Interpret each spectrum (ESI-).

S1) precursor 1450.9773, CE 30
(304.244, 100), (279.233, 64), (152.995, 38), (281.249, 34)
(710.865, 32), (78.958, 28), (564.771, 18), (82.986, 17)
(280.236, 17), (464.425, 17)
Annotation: Ion formula probably C81H143O17P2-. What was isolated is the M+1 isotope of that ion. RT = 527 s

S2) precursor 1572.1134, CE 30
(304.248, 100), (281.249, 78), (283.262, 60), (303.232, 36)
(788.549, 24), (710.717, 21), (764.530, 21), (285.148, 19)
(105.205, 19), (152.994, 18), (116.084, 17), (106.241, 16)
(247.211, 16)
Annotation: Ion formula probably C87H161O19P2-. RT = 304 s

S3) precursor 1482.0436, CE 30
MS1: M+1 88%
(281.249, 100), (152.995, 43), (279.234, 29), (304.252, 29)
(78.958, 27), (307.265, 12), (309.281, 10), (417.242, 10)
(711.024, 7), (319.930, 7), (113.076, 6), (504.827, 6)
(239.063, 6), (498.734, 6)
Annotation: Ion formula probably C83H151O17P2-. Confidence 0.62. RT = 570 s.
Peak assignments: 279.234 C18H31O2- | 307.265 C20H35O2- | 309.281 C20H37O2-

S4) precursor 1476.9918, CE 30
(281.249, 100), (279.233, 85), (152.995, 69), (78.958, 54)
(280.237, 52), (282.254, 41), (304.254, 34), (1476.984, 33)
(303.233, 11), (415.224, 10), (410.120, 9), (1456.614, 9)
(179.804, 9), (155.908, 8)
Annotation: Tentatively the lipid CL 74:8 (C83H146O17P2, [M-H]-). What was isolated is the M+1 isotope of that ion. Confidence 0.67. RT = 528 s

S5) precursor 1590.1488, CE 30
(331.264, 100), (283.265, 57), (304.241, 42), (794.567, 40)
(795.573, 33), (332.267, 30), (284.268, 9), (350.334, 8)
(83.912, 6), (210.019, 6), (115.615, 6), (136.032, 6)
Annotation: [2M-H]- of PE 40:4, C45H82NO8P. This ion alone may not settle the call. Confidence 0.91. RT = 360 s.
Peak assignments: 283.265 C18H35O2- | 331.264 C22H35O2-

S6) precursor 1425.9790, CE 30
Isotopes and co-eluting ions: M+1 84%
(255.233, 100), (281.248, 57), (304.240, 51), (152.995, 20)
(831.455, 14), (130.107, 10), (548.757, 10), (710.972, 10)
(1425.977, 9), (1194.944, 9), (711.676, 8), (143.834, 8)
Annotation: Tentatively the lipid CL 70:5 (C79H144O17P2, [M-H]-). A better scan would help confirm this. Confidence 0.69. RT = 563 s.
Peak assignments: 152.995 C3H6O5P- | 255.233 C16H31O2- | 304.240 C20H32O2-• | 1425.977 precursor

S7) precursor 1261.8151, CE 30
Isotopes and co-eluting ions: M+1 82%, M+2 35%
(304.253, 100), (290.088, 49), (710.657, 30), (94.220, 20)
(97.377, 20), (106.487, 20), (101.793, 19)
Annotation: Likely formula C65H118N2O21 ([M-H]-, ion C65H117N2O21-). Class: Sphingolipids. Confidence 0.72. RT = 319 s.
Peak assignments: 290.088 C11H16NO8- | 304.253 C19H32N2O-•
Candidates for C65H118N2O21 [M-H]-, with the chance of each: GM3 d18:1/24:1, CCCCCCCCC=CCCCCCCCCCCCCCC(=O)NC(COC1OC(CO)C(OC2OC(CO)C(O)C(OC3(C(=O)O)CC(O)C(NC(C)=O)C(C(O)C(O)CO)O3)C2O)C(O)C1O)C(O)C=CCCCCCCCCCCCCC 35% | GM3 d20:1/22:1, CCCCCCCCC=CCCCCCCCCCCCC(=O)NC(COC1OC(CO)C(OC2OC(CO)C(O)C(OC3(C(=O)O)CC(O)C(NC(C)=O)C(C(O)C(O)CO)O3)C2O)C(O)C1O)C(O)C=CCCCCCCCCCCCCCCC 6% | GM3 d20:0/22:2, CCCCCC=CCC=CCCCCCCCCCCCC(=O)NC(COC1OC(CO)C(OC2OC(CO)C(O)C(OC3(C(=O)O)CC(O)C(NC(C)=O)C(C(O)C(O)CO)O3)C2O)C(O)C1O)C(O)CCCCCCCCCCCCCCCCC 4% | CCCCCCCCCC=CCCCCCCCCCCCCC(=O)NC(COC1OC(CO)C(OC2OC(CO)C(O)C(OC3(C(=O)O)CC(O)C(NC(C)=O)C(C(O)C(O)CO)O3)C2O)C(O)C1O)C(O)C=CCCCCCCCCCCCCC 3% | something else 52%

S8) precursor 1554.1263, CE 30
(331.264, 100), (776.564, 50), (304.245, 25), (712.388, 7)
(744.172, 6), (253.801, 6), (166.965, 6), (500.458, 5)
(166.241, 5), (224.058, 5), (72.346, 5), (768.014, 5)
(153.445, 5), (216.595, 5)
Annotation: Probably PE O-40:6, C45H80NO7P, as [2M-H]-. This ion alone may not settle the call. Confidence 0.73. RT = 344 s.
Peak assignments: 331.264 C22H35O2-

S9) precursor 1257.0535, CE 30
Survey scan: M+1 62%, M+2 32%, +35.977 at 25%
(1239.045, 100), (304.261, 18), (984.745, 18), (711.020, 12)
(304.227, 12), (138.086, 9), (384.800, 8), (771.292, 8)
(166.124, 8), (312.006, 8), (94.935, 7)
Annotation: Precursor loses H2O to 1239.045. RT = 736 s

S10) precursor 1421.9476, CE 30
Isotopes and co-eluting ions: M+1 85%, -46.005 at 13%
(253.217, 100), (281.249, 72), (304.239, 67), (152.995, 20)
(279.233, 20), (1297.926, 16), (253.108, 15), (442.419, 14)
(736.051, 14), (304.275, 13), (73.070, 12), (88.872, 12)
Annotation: Ion formula probably C77H140NaO17P2-. This ion alone may not settle the call. Confidence 0.69. RT = 523 s.
Peak assignments: 253.108 C13H17O5- | 253.217 C16H29O2- | 279.233 C18H31O2- | 442.419 C31H54O-•

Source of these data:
Sample origin: Homo sapiens
Mass spectrometer: Thermo Q Exactive HF hybrid Orbitrap
Preparation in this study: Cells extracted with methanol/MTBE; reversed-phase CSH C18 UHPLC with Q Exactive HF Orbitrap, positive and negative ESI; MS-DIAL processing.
Sample metadata: treatment: fatty acid supplementation; material: iPSC-derived cardiomyocytes; genotype: HADHA mutant; mass range: highmz; time: 12 days; method: reversed phase C18, negative mode
Project: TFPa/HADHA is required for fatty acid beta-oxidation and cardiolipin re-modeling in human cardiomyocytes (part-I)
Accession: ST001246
